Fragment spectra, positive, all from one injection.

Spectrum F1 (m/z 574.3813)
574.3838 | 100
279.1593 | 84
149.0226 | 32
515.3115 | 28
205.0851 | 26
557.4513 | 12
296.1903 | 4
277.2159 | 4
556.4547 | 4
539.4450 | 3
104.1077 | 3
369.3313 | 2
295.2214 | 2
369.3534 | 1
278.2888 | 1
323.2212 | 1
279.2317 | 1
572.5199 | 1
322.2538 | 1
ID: Ion C28H58NNaO7P+, likely [M+Na]+ of C28H58NO7P; structure open. Class: Glycerophospholipids. It comes off at 195 s.
Annotated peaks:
- 574.3838 C28H58NNaO7P+ (precursor)
- 515.3115 C25H49NaO7P+ (loss of C3H9N)
- 279.1593 C16H23O4+
- 277.2159 C18H29O2+
- 205.0851 C12H13O3+
- 149.0226 C8H5O3+

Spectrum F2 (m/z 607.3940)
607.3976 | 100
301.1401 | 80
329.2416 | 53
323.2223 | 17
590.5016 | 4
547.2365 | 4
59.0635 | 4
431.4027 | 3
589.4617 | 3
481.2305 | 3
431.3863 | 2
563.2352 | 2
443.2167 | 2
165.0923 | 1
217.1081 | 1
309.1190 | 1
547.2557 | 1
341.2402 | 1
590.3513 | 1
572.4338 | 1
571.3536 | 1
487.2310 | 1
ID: Tentative formulas, best first: C33H55N2O8+ 0.12. It comes off at 196 s.

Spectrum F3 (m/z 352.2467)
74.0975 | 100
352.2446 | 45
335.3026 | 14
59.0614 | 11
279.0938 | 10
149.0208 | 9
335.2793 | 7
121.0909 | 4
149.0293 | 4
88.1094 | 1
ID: The ion is C20H34NO4+. A better scan would help confirm this. It comes off at 197 s.

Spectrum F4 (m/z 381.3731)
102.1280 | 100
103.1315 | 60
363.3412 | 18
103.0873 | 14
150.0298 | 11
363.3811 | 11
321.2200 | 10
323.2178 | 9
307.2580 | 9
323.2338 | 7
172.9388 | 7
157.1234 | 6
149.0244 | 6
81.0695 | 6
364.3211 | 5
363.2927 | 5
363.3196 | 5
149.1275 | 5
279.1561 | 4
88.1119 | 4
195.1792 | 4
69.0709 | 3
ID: Small ions: 103.0873 C4H11N2O+, 102.1280 C6H16N+, 81.0695 C6H9+. It comes off at 197 s.

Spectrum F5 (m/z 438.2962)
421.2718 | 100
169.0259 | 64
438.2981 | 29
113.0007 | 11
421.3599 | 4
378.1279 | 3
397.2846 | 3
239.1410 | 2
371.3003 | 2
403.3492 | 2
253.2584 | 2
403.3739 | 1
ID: Precursor loses NH3 to 421.2718. Tentative formulas, best first: C21H45NO6P+ 0.77; C26H41NNaO3+ 0.08. Assuming C21H45NO6P+: assigned ions: 421.2718 C21H42O6P+, 169.0259 C4H10O5P+, 113.0007 CH6O4P+. It comes off at 198 s.

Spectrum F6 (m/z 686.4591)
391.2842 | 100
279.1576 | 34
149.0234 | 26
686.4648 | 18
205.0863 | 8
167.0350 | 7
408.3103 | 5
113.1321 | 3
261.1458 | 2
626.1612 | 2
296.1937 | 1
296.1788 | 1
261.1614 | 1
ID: Best ion formula, uncertain: C40H64NO8+. Another ion of the same compound would help confirm this. It comes off at 199 s.
Annotated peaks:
- 686.4648 C40H64NO8+ (precursor)
- 408.3103 C24H42NO4+
- 391.2842 C24H39O4+
- 279.1576 C16H23O4+
- 205.0863 C12H13O3+
- 149.0234 C8H5O3+

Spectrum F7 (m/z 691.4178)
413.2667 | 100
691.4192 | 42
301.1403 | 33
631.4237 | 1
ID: Best ion formula, uncertain: C40H60NaO8+. It comes off at 201 s.
Annotated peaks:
- 691.4192 C40H60NaO8+ (precursor)
- 301.1403 C16H22NaO4+

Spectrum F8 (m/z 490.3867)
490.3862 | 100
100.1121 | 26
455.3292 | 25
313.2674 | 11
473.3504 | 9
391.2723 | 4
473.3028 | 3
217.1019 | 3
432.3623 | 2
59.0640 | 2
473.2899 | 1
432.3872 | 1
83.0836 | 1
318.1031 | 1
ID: Best ion formula, uncertain: C30H52NO4+. A better scan would help confirm this. It comes off at 206 s.

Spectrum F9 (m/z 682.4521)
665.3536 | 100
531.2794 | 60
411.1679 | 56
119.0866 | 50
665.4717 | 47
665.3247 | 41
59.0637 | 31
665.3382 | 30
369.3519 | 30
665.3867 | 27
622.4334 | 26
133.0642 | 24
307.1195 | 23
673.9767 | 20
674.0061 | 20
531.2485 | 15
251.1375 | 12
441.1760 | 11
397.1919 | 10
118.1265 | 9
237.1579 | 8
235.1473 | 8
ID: Precursor loses C2H4O2 to 622.4334. It comes off at 206 s.

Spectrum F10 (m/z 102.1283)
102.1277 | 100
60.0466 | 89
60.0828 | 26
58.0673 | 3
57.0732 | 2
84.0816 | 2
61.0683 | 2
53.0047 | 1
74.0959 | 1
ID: Best ion formula, uncertain: C6H16N+. It comes off at 207 s.

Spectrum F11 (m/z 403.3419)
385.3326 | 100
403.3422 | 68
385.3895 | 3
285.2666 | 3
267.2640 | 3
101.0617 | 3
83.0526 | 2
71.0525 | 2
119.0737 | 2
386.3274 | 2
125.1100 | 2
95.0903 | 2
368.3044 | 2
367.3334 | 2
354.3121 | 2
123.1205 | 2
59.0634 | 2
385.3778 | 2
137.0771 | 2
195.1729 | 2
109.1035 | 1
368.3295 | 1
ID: Precursor loses H2O to 385.3326. Tentative formulas, best first: C23H47O5+ 0.60; C24H43N4O+ 0.38. Top candidate: [M+H]+ of C23H46O5. It comes off at 208 s.

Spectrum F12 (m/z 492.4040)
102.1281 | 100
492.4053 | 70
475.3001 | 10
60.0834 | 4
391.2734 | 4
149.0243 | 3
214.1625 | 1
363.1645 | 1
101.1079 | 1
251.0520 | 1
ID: Best ion formula, uncertain: C30H54NO4+. It comes off at 208 s.

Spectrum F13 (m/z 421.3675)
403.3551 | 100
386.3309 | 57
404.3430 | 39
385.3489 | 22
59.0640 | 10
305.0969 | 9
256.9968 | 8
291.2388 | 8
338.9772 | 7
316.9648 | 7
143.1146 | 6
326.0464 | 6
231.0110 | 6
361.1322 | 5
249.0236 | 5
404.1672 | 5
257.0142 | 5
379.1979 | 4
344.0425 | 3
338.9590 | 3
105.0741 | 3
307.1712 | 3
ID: Precursor loses NH3 to 404.3430, H2O + NH3 to 386.3309. It comes off at 210 s.

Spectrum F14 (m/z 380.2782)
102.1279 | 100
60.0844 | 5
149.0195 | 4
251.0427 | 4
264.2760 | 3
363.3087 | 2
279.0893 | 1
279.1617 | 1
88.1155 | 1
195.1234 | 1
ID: Small ions: 102.1279 C6H16N+. Tentative formulas, best first: C22H38NO4+ 0.40. It comes off at 212 s.

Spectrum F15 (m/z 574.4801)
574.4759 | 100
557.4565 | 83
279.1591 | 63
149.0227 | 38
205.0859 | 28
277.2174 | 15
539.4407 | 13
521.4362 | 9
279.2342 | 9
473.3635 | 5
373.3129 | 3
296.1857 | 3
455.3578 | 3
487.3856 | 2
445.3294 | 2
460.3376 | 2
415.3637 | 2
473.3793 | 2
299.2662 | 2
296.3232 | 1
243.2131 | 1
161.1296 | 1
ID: Precursor loses NH3 to 557.4565. Tentative formulas, best first: C34H65NNaO4+ 0.11. It comes off at 214 s.

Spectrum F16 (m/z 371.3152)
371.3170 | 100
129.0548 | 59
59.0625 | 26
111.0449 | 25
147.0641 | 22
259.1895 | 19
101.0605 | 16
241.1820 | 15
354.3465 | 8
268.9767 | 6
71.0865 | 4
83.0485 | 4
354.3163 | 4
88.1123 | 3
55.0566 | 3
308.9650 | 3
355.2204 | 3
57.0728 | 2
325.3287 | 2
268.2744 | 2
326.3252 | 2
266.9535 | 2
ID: Tentatively Di(2-ethylhexyl) adipate, CCCCC(CC)COC(=O)CCCCC(=O)OCC(CC)CCCC (C22H42O4, [M+H]+). Class: Fatty Acyls. A better scan would help confirm this. It comes off at 216 s.
Candidates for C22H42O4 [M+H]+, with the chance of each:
- 0.50 Di(2-ethylhexyl) adipate, CCCCC(CC)COC(=O)CCCCC(=O)OCC(CC)CCCC
- 0.11 Dioctyl adipate, CCCCCCCCOC(=O)CCCCC(=O)OCCCCCCCC
- 0.39 not listed
Annotated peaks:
- 371.3170 C22H43O4+ (precursor)
- 259.1895 C14H27O4+
- 129.0548 C6H9O3+
- 111.0449 C6H7O2+
- 101.0605 C5H9O2+
- 83.0485 C5H7O+
- 71.0865 C5H11+

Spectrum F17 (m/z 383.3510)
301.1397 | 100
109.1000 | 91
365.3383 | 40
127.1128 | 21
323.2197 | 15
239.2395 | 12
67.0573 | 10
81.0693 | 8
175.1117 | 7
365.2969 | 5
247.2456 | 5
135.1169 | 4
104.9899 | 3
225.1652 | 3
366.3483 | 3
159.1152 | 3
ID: Best ion formula, uncertain: C24H47O3+. Another ion of the same compound would help confirm this. It comes off at 218 s.

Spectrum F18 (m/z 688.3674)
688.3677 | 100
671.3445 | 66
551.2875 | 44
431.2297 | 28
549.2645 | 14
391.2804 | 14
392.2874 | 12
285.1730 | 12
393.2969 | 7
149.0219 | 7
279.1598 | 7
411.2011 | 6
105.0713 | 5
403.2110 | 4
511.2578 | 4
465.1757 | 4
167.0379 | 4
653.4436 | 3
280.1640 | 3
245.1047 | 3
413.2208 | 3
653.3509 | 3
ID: Precursor loses NH3 to 671.3445. It comes off at 218 s.

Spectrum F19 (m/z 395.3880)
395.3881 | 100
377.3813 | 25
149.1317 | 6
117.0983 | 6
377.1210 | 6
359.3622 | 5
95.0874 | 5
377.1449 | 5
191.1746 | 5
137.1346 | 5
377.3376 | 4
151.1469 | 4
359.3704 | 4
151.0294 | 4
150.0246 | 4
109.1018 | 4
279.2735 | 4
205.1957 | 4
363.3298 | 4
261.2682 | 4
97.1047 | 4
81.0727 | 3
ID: The ion is C26H51O2+. A better scan would help confirm this. It comes off at 223 s.

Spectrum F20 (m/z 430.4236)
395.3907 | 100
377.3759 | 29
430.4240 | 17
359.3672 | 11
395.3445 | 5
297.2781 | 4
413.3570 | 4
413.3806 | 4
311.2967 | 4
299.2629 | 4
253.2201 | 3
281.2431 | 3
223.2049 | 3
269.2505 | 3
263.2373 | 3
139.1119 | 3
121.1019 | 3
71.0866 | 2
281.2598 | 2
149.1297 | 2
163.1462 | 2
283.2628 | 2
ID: Tentative formulas, best first: C26H56NO3+ 0.61. Top candidate: [M+H]+ of C26H55NO3. Assuming C26H56NO3+: fragments: 395.3907 C26H51O2+, 377.3759 C26H49O+, 359.3672 C26H47+. It comes off at 223 s.

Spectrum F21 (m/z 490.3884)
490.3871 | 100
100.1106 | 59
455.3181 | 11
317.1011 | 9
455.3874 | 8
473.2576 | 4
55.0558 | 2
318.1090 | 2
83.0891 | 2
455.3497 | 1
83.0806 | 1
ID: Best ion formula, uncertain: C30H52NO4+. A better scan would help confirm this. It comes off at 231 s.

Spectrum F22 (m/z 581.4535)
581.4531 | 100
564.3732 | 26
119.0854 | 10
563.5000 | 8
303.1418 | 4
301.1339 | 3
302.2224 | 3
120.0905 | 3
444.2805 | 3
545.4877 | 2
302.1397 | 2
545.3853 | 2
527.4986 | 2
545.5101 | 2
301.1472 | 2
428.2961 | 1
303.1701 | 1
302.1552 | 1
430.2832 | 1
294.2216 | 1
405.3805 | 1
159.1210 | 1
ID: The ion is C36H62NaO4+. Another ion of the same compound would help confirm this. It comes off at 232 s.

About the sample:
Species: Homo sapiens
Study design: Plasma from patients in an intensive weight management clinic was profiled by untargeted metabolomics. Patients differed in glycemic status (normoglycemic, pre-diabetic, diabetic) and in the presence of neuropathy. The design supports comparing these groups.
Sample: method: reversed-phase LC-MS QTOF positive mode; neuropathy: no neuropathy; clinical group: Pre-diabetic; material: plasma
Data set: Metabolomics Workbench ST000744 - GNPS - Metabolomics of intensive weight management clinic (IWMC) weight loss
